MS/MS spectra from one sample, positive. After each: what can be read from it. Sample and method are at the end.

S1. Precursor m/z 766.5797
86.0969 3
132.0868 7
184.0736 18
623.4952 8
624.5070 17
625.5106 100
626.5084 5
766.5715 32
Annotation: Best ion formula, uncertain: C44H81NO7P+. Likely class: Glycerophospholipids. Estimated probability 0.82. RT = 6.2 min.
Peaks:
- 766.5715 = C44H81NO7P+ precursor
- 626.5084 = C33H73NO7P+ (loss of C11H8)
- 184.0736 = C5H15NO4P+

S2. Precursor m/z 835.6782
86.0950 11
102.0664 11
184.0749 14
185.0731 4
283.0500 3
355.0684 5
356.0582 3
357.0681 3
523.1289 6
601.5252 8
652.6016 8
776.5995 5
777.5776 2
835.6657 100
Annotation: Best ion formula, uncertain: C47H93N2NaO6P+. This ion alone may not settle the call. Estimated probability 0.60. RT = 7.0 min.
Peaks:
- 835.6657 = C47H93N2NaO6P+ precursor
- 601.5252 = C36H70N2NaO3+
- 184.0749 = C12H10NO+

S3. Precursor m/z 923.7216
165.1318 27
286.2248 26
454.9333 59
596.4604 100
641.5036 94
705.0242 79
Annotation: Best ion formula, uncertain: C59H96NaO6+. This ion alone may not settle the call. RT = 7.6 min

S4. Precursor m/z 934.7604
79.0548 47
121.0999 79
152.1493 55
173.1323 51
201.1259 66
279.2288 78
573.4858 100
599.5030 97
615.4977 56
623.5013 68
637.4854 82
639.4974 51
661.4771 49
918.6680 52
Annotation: Low-mass fragments fit 173.1323 C13H17+, 79.0548 C6H7+. No formula scored well. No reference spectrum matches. RT = 7.2 min

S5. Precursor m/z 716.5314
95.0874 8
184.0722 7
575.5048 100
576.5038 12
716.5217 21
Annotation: Best ion formula, uncertain: C39H75NO8P+. Likely class: Glycerophospholipids. Estimated probability 0.90. RT = 6.3 min.
Peaks:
- 716.5217 = C39H75NO8P+ precursor
- 575.5048 = C37H67O4+ (loss of C2H8NO4P)
- 184.0722 = C5H15NO4P+

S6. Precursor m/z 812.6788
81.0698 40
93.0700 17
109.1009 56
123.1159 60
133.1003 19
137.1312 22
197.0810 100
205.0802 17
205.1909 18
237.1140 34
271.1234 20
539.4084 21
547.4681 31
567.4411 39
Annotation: Best ion formula, uncertain: C51H90NO6+. Likely class: Glycerolipids. Estimated probability 0.74. RT = 7.4 min.
Peaks:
- 567.4411 = C37H59O4+
- 547.4681 = C35H63O4+
- 539.4084 = C35H55O4+
- 237.1140 = C16H15NO+•
- 197.0810 = C10H13O4+
- 133.1003 = C10H13+
- 123.1159 = C9H15+
- 109.1009 = C8H13+
- 93.0700 = C7H9+
- 81.0698 = C6H9+

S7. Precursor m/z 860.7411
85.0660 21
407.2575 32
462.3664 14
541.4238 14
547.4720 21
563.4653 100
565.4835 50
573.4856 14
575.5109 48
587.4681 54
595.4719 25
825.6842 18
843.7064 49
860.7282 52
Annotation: Best ion formula, uncertain: C53H98NO7+. Estimated probability 0.74. RT = 7.3 min.
Peaks:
- 860.7282 = C53H98NO7+ precursor
- 843.7064 = C53H95O7+ (loss of NH3)
- 587.4681 = C37H63O5+
- 573.4856 = C37H65O4+
- 565.4835 = C35H65O5+
- 563.4653 = C35H63O5+
- 547.4720 = C35H63O4+
- 407.2575 = C27H35O3+

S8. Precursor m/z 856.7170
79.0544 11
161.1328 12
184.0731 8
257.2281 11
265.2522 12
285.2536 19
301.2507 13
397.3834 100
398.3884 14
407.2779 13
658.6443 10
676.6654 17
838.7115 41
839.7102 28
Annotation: Low-mass fragments fit 161.1328 C12H17+, 79.0544 C6H7+. No formula scored well. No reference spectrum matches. RT = 7.3 min

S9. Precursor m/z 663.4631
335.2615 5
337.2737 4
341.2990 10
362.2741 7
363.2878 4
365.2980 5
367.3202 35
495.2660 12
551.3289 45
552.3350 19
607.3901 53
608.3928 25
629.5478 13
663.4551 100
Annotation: Likely Tris(2,4-di-tert-butylphenyl)phosphate, CC(C)(C)c1ccc(OP(=O)(Oc2ccc(C(C)(C)C)cc2C(C)(C)C)Oc2ccc(C(C)(C)C)cc2C(C)(C)C)c(C(C)(C)C)c1 or a close isomer (C42H63O4P, [M+H]+). Likely class: Organic phosphoric acids and derivatives. Estimated probability 0.78. RT = 7.1 min.
Ranked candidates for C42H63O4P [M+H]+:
- Tris(2,4-di-tert-butylphenyl)phosphate, CC(C)(C)c1ccc(OP(=O)(Oc2ccc(C(C)(C)C)cc2C(C)(C)C)Oc2ccc(C(C)(C)C)cc2C(C)(C)C)c(C(C)(C)C)c1, p=0.41
- none of these, p=0.59
Peaks:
- 663.4551 = C42H64O4P+ precursor
- 607.3901 = C38H56O4P+ (loss of C4H8)
- 551.3289 = C34H48O4P+ (loss of C8H16)
- 495.2660 = C30H40O4P+ (loss of C12H24)

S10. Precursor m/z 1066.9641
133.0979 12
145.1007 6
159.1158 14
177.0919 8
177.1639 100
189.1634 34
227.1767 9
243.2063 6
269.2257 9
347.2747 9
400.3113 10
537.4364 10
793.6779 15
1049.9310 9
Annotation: Low-mass fragments fit 145.1007 C11H13+. No formula scored well. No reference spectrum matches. RT = 8.6 min

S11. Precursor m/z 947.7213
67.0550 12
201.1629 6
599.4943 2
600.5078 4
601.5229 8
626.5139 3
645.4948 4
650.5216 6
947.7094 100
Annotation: Best ion formula, uncertain: C61H96NaO6+. RT = 7.6 min.
Peaks:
- 947.7094 = C61H96NaO6+ precursor
- 650.5216 = C41H71NaO4+•
- 201.1629 = C15H21+
- 67.0550 = C5H7+

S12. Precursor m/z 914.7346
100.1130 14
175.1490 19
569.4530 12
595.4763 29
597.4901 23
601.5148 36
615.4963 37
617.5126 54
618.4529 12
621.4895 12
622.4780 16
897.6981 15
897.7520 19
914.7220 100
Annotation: Best ion formula, uncertain: C59H96NO6+. Likely class: Glycerolipids. Estimated probability 0.74. RT = 7.4 min.
Peaks:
- 914.7220 = C59H96NO6+ precursor
- 897.6981 = C59H93O6+ (loss of NH3)
- 622.4780 = C44H62O2+•
- 618.4529 = C40H60NO4+
- 617.5126 = C39H69O5+
- 615.4963 = C39H67O5+
- 601.5148 = C39H69O4+
- 569.4530 = C37H61O4+
- 175.1490 = C13H19+

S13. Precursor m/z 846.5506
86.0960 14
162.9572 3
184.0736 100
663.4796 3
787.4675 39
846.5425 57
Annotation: Losses from the precursor: C3H9N to 787.4675. Low-mass fragments fit 86.0960 C5H12N+. No formula scored well. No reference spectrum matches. RT = 6.3 min

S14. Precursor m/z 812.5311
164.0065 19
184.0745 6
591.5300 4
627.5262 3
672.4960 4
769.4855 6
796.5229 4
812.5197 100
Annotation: The ion is C45H76NNaO8P+. This ion alone may not settle the call. RT = 6.3 min

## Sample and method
Acquired on: 6560 Q-TOF LC/MS
Study design: Untargeted LC-HRMS lipidomics platform applied to zebrafish liver tissue.
Run details: run type: pooled QC
Dataset: Lipidomics of zebrafish liver tissues
Tags: lipidomics
